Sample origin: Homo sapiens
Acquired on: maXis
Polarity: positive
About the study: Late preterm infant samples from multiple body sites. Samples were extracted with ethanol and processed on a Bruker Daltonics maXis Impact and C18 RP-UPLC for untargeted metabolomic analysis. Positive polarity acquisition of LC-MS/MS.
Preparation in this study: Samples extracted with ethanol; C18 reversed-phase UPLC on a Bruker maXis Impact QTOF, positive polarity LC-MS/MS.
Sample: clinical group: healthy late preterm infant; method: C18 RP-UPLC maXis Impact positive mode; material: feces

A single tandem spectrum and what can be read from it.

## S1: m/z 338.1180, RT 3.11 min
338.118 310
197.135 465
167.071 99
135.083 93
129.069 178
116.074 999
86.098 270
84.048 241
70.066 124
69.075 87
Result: Small ions: 86.098 C5H12N+, 70.066 C4H8N+. Formula candidates: C16H21NO5P+ (score 0.10, explains 80%).
